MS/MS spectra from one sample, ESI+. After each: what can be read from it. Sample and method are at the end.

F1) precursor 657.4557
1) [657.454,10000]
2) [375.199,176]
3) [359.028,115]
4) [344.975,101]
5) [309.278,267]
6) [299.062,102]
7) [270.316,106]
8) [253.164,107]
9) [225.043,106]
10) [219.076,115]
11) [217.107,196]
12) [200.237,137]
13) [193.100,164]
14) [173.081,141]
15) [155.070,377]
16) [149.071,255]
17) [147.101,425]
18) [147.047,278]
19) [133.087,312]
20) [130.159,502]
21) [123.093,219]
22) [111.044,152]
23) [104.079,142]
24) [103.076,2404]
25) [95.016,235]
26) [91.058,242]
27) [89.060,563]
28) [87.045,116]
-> Ion formula probably C34H66NaO10+. Retention 8.2 min.
Ranked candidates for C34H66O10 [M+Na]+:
- CCCCCCCCC=CCCCCCCCC(=O)OCCOCCOCCOCCOCCOCCOCCOCCO 0.14
- not listed 0.86
Assigned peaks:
- 657.454: C34H66NaO10+ precursor
- 375.199: C16H32NaO8+
- 253.164: C11H25O6+
- 217.107: C10H17O5+
- 173.081: C8H13O4+
- 147.101: C7H15O3+
- 111.044: C6H7O2+
- 103.076: C5H11O2+
- 87.045: C4H7O2+

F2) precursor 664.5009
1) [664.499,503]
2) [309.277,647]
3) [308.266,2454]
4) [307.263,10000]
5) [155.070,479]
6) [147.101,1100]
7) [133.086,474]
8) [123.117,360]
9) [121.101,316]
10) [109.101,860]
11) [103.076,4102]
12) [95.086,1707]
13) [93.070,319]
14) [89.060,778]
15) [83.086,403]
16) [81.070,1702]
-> Ion formula probably C35H70NO10+. Retention 8.2 min.
Ranked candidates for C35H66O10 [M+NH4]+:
- CCCCCC=CCC=CCCCCCCCC(=O)OCCOCCOCCOCCOCCOCCOCCOCCOC (in silico) 0.14
- not listed 0.86
Assigned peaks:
- 664.499: C35H70NO10+ precursor
- 307.263: C20H35O2+
- 147.101: C7H15O3+
- 109.101: C8H13+
- 103.076: C5H11O2+
- 95.086: C7H11+
- 83.086: C6H11+
- 81.070: C6H9+

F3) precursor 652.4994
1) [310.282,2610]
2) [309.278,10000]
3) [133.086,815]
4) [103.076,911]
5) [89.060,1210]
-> Tentatively CCCCCCCCC=CCCCCCCCC(=O)OCCOCCOCCOCCOCCOCCOCCOCCO or a related isomer (C34H66O10, [M+NH4]+). Likely class: Fatty Acyls. Retention 8.2 min.
Ranked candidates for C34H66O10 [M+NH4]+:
- CCCCCCCCC=CCCCCCCCC(=O)OCCOCCOCCOCCOCCOCCOCCOCCO 0.59
- not listed 0.41
Assigned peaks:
- 309.278: C20H37O2+
- 103.076: C5H11O2+

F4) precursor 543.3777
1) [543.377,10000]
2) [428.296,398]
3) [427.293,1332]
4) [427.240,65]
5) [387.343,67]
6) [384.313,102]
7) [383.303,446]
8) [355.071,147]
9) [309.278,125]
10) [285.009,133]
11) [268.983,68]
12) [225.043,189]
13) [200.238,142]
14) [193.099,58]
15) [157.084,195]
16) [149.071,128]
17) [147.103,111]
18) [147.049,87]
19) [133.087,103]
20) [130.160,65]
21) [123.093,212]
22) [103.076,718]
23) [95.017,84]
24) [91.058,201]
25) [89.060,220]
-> Ion formula probably C30H52N2NaO5+. This ion alone may not settle the call. Retention 8.3 min.
Assigned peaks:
- 543.377: C30H52N2NaO5+ precursor
- 427.293: C24H40N2NaO3+ (C6H12O2 lost)
- 384.313: C22H42NO4+ (C8H10NNaO lost)
- 383.303: C23H40N2NaO+ (C7H12O4 lost)
- 200.238: C13H30N+
- 157.084: C6H14NaO3+
- 149.071: C8H9N2O+
- 130.160: C8H20N+
- 103.076: C5H11O2+

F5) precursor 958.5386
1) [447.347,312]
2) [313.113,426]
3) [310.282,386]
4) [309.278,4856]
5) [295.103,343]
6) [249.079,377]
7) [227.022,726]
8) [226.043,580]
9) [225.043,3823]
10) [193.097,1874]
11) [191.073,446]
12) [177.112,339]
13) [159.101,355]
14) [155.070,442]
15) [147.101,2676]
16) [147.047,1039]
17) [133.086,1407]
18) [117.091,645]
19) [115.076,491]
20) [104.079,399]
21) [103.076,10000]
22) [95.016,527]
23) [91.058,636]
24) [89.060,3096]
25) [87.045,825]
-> Fragments with one fitting formula: 89.060 C4H9O2+, 87.045 C4H7O2+. Retention 8.3 min.

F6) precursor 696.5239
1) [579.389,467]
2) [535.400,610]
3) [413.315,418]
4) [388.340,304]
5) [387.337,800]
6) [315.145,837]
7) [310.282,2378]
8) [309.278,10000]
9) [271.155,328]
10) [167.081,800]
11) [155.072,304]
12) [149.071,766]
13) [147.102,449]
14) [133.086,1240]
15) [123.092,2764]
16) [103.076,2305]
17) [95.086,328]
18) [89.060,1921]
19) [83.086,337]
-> Ion formula probably C36H74NO11+. Retention 8.3 min.
Ranked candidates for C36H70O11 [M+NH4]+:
- CCCCCCCCC=CCCCCCCCC(=O)OCCOCCOCCOCCOCCOCCOCCOCCOCCO 0.37
- not listed 0.63
Assigned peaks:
- 315.145: C15H23O7+
- 309.278: C20H37O2+
- 147.102: C7H15O3+
- 133.086: C6H13O3+
- 103.076: C5H11O2+
- 89.060: C4H9O2+

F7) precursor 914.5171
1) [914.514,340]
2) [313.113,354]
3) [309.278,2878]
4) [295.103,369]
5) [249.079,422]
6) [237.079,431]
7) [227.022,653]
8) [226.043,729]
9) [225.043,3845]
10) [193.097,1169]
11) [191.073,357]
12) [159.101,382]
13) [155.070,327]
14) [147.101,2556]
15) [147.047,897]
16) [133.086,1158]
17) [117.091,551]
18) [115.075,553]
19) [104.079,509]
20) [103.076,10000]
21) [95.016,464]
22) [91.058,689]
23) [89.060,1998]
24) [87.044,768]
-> Fragments with one fitting formula: 89.060 C4H9O2+, 87.044 C4H7O2+. Retention 8.3 min.

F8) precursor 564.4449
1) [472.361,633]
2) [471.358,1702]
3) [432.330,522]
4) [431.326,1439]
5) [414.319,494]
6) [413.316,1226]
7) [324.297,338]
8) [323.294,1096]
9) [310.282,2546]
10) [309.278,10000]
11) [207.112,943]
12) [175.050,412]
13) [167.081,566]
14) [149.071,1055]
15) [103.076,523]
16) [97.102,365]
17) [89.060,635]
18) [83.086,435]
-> Tentatively CCCCCCCCC=CCCCCCCCC(=O)OCCOCCOCCOCCOCCOCCO or a related isomer (C30H58O8, [M+NH4]+). Retention 8.3 min.
Ranked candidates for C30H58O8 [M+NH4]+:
- CCCCCCCCC=CCCCCCCCC(=O)OCCOCCOCCOCCOCCOCCO 0.18
- not listed 0.82
Assigned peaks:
- 309.278: C20H37O2+
- 103.076: C5H11O2+
- 83.086: C6H11+

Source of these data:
Organism or sample type: Homo sapiens
Instrument: Q Exactive
Preparation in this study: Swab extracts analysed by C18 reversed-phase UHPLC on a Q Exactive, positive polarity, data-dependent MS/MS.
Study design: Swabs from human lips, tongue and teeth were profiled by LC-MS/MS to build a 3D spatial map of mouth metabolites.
Method: C18 RP-UHPLC, Q Exactive, positive mode
Material: mouth swab
Dataset: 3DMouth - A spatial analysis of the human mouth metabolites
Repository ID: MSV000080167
